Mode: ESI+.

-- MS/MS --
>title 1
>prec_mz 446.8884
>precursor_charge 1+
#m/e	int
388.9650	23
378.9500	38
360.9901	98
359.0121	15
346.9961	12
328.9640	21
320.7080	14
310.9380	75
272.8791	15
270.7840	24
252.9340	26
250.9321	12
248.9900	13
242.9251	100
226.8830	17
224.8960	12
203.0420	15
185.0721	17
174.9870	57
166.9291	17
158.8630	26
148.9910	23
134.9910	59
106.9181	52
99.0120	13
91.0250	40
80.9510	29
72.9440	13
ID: Likely inorganic or metal-containing ion. Confidence 0.65. Elutes at 383 s.

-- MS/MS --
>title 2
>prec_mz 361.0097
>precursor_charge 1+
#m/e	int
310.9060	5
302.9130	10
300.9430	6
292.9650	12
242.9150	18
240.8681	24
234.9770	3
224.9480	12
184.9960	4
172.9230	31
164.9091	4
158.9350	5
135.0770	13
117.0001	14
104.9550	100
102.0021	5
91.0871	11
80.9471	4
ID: Likely inorganic or metal-containing ion. Confidence 0.65. Elutes at 383 s.

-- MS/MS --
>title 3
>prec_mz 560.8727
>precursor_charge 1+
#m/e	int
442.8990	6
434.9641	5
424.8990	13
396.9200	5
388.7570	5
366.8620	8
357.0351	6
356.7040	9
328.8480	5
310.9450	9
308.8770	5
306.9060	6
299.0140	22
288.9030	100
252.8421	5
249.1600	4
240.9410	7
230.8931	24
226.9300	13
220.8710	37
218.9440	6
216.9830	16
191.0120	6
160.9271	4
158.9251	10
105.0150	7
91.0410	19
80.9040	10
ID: Likely inorganic or metal-containing ion. Confidence 0.65. Elutes at 383 s.

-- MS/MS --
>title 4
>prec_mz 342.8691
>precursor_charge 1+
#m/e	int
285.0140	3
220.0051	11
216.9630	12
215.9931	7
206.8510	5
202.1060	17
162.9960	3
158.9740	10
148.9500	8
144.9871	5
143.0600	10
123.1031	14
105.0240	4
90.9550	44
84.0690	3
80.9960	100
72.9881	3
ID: Probably not a sample metabolite as such: salt cluster ion, C3H3O6Cl2Na6+. A better scan would help confirm this. Confidence 0.93. Elutes at 383 s.

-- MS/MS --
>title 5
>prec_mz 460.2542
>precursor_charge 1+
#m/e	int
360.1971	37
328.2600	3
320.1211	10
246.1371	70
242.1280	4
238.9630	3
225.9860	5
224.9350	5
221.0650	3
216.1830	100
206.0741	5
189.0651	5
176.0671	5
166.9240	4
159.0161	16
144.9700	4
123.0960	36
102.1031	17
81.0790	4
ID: Best ion formula, uncertain: C22H38NO9+. A better scan would help confirm this. Some main peaks are unassigned, so the spectrum may be mixed. Elutes at 384 s.

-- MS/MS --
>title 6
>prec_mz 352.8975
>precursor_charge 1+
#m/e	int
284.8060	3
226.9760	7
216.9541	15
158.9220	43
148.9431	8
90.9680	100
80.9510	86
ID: Likely inorganic or metal-containing ion. Confidence 0.65. Elutes at 384 s.

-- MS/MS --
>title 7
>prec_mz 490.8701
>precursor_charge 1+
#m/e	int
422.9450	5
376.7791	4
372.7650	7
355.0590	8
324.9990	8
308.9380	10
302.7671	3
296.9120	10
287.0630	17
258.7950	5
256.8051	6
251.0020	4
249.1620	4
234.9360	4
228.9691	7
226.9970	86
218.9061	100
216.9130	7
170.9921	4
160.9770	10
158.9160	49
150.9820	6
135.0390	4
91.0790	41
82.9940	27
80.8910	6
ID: Likely inorganic or metal-containing ion. Confidence 0.65. Elutes at 383 s.

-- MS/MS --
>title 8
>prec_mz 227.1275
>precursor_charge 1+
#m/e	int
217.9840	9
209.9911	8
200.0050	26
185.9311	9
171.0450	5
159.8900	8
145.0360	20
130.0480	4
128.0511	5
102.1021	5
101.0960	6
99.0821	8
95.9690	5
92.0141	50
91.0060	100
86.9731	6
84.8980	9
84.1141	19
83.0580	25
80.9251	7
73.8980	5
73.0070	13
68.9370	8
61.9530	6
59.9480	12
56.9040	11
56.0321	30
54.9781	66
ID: No formula scored well. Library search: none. Elutes at 383 s.

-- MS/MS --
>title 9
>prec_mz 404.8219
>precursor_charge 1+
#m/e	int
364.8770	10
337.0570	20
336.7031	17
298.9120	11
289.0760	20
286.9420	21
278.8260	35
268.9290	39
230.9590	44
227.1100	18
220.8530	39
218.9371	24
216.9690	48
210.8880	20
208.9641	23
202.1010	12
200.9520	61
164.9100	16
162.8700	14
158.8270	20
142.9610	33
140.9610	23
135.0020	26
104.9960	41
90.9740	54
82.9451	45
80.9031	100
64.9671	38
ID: Likely inorganic or metal-containing ion. Confidence 0.65. Elutes at 383 s.

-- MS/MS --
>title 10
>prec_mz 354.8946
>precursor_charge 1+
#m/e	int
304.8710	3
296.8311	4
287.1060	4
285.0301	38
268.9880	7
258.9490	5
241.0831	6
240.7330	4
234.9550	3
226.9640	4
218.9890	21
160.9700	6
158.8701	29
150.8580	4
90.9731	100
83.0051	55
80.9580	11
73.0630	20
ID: Likely inorganic or metal-containing ion. A better scan would help confirm this. Confidence 0.78. Elutes at 384 s.

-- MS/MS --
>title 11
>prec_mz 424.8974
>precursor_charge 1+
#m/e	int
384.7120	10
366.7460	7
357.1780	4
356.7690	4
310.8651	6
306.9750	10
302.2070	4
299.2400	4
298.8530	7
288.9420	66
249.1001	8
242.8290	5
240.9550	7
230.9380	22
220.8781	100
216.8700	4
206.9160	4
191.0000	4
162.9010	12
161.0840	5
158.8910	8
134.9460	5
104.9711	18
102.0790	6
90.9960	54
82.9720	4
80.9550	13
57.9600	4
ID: Likely inorganic or metal-containing ion. Confidence 0.65. Elutes at 383 s.

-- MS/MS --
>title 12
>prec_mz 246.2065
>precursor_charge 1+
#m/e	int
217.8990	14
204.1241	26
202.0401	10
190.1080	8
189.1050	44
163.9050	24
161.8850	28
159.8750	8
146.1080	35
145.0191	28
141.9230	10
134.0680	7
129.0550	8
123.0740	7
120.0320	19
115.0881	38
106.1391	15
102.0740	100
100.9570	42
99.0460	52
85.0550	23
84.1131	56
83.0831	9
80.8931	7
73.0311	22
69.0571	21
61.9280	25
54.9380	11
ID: Best ion formula, uncertain: C13H28NO3+. Some main peaks are unassigned, so the spectrum may be mixed. Elutes at 383 s.

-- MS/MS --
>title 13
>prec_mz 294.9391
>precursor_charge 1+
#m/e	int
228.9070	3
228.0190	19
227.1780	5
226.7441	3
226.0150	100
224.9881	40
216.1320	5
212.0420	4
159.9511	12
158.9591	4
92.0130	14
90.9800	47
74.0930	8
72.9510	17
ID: Probably not a sample metabolite as such: salt cluster ion, C4O4F6Na3+. A better scan would help confirm this. Confidence 0.87. Elutes at 384 s.

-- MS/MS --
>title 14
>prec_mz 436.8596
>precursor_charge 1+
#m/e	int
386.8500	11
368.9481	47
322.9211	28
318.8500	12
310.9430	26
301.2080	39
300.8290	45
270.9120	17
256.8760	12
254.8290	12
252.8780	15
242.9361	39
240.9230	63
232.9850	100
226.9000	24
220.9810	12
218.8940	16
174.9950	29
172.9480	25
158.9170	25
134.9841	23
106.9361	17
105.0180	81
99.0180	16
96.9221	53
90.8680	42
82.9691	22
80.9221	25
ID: Likely inorganic or metal-containing ion. Confidence 0.65. Elutes at 383 s.

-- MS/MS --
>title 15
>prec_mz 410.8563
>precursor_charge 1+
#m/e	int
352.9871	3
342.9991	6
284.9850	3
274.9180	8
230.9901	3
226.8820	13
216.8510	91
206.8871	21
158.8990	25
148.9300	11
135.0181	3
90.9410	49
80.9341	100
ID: Likely inorganic or metal-containing ion. Confidence 0.65. Elutes at 384 s.

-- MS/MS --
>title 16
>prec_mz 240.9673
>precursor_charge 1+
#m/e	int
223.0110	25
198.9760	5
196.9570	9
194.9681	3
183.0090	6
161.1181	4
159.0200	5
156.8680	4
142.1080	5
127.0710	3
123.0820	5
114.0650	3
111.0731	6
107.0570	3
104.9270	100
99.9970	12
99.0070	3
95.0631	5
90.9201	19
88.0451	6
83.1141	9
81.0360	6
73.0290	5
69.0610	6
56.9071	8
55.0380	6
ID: Probably not a sample metabolite as such: salt cluster ion, C4H3O4F3Na3+. A better scan would help confirm this. Confidence 0.95. Elutes at 383 s.

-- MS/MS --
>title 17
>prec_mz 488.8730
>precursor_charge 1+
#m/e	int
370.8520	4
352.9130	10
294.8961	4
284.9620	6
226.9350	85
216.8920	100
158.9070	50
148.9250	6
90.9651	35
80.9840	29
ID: Likely inorganic or metal-containing ion. Confidence 0.65. Elutes at 382 s.

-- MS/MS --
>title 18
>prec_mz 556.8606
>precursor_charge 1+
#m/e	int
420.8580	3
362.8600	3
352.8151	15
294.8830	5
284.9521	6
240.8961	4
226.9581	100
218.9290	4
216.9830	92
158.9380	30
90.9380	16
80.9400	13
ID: Likely inorganic or metal-containing ion. Confidence 0.65. Elutes at 383 s.

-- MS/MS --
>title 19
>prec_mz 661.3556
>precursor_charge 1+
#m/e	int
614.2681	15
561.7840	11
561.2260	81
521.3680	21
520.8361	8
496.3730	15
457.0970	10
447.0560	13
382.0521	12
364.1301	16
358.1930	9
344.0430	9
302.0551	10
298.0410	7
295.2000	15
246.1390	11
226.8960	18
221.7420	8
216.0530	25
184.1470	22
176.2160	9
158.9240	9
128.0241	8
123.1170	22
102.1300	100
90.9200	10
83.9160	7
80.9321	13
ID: No formula scored well. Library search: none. Elutes at 383 s.

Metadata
Sample origin: Homo sapiens
Acquired on: Orbitrap Eclipse
Method: MS/MS in quadrupole linear ion trap
Material: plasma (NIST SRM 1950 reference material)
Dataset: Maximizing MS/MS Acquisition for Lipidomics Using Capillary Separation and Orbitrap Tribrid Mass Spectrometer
